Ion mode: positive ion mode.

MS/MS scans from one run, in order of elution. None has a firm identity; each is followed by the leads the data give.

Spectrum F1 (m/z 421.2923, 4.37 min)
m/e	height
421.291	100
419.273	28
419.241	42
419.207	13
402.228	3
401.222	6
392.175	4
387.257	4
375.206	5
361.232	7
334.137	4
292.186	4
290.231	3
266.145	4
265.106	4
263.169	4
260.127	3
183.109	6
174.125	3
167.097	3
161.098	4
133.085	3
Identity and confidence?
Fragments with one fitting formula: 133.085 C6H13O3+. Formula: undetermined. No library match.

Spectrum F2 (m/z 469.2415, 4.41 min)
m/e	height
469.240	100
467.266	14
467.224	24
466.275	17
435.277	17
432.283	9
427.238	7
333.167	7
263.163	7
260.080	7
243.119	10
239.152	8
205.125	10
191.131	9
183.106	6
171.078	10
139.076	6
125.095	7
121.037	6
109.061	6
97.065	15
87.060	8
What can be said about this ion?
Best ion formula, uncertain: C23H34N4NaO5+. Another ion of the same compound would help confirm this.

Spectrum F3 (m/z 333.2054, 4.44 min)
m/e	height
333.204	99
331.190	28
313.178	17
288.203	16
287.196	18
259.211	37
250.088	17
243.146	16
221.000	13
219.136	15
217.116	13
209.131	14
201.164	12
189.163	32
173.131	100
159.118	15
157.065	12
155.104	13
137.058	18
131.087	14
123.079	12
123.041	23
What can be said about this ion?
Likely formula C20H28O4 ([M+H]+, ion C20H29O4+).

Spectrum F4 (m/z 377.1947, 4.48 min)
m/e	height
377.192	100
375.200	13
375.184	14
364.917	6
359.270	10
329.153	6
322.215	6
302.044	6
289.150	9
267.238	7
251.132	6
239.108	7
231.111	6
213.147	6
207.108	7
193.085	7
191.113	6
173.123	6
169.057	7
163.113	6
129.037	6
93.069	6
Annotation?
Best ion formula, uncertain: C19H30NaO6+. Another ion of the same compound would help confirm this.

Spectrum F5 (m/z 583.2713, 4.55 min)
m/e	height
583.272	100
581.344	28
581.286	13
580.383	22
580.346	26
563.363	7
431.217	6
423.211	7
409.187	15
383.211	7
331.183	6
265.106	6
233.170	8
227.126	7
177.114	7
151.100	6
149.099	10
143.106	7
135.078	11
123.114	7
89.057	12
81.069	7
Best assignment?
Fragments with one fitting formula: 143.106 C8H15O2+, 81.069 C6H9+. Formula: undetermined. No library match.

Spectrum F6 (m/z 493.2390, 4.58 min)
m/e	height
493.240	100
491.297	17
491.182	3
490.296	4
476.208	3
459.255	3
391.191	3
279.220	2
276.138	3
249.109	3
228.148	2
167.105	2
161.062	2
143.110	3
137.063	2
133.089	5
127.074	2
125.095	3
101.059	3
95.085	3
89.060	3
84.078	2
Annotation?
Best ion formula, uncertain: C24H38NaO9+. Another ion of the same compound would help confirm this.

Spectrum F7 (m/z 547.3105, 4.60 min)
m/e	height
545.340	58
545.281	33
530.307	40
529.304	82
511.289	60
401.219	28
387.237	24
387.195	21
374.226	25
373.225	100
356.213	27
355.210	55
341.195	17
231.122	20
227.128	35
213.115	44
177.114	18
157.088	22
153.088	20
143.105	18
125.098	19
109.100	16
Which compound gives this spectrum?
Fragments with one fitting formula: 109.100 C8H13+. Formula: undetermined. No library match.

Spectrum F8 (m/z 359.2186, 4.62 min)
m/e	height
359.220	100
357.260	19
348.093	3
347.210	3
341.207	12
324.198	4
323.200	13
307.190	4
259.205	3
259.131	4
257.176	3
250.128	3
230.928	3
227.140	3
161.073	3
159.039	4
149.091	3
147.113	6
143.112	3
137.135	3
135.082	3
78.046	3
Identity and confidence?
Likely formula C20H32O4 ([M+Na]+, ion C20H32NaO4+).

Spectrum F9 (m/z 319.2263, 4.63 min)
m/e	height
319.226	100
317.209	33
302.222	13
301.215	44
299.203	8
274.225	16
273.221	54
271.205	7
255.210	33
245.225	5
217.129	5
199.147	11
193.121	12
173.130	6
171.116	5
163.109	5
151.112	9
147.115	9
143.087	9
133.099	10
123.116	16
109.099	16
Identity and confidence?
Likely formula C20H30O3 ([M+H]+, ion C20H31O3+). Confidence 0.81.
Chance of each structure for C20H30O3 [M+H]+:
- Steviol, C=C1CC23CCC4C(C)(C(=O)O)CCCC4(C)C2CCC1(O)C3 (18%)
- 12-Hydroxyabietic acid, CC(C)C1=CC2=CCC3C(C)(C(=O)O)CCCC3(C)C2CC1O (4%)
- C=CC1(C)C=C2CCC3C(C)(C(=O)O)CCCC3(C)C2CC1O (4%)
- not listed (74%)
Fragment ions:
- 319.226 C20H31O3+ precursor
- 301.215 C20H29O2+
- 273.221 C19H29O+
- 271.205 C19H27O+
- 255.210 C19H27+
- 245.225 C18H29+
- 199.147 C15H19+
- 193.121 C12H17O2+
- 171.116 C13H15+
- 123.116 C9H15+

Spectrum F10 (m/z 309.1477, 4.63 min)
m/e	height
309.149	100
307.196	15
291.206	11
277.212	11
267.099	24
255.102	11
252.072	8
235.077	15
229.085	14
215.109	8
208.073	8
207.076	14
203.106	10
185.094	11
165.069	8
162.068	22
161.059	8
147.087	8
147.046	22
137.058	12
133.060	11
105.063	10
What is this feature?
Best ion formula, uncertain: C20H21O3+.

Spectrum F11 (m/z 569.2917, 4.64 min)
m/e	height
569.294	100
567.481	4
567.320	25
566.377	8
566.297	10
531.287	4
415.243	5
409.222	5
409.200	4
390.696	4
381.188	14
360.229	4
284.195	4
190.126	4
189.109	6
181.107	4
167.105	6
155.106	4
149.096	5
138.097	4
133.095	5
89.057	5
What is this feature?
Fragments with one fitting formula: 155.106 C9H15O2+, 149.096 C10H13O+. Formula: undetermined. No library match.

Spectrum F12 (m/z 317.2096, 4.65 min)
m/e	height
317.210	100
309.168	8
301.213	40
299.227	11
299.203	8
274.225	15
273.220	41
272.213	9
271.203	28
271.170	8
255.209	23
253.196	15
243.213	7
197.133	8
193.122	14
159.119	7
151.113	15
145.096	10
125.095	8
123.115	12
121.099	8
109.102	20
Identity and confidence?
Composition C20H29O3+; not identified further. This scan alone may not settle the call.

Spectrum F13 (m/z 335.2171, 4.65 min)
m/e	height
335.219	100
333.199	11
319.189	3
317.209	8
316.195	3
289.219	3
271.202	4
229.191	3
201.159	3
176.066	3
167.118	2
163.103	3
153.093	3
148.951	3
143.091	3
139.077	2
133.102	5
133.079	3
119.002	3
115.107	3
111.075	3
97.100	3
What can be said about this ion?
Fragments with one fitting formula: 97.100 C7H13+. Formula: undetermined. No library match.

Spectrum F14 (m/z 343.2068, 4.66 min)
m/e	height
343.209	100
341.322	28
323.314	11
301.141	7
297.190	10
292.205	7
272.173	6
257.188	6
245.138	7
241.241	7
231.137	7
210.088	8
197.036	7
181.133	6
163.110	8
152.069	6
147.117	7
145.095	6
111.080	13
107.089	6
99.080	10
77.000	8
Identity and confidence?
Fragments with one fitting formula: 111.080 C7H11O+, 99.080 C6H11O+. Formula: undetermined. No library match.

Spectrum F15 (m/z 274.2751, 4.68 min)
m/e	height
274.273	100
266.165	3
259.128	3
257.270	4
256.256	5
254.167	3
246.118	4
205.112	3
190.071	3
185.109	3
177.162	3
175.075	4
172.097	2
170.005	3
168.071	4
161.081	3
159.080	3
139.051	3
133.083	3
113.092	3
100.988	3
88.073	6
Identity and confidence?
Formula: undetermined. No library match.
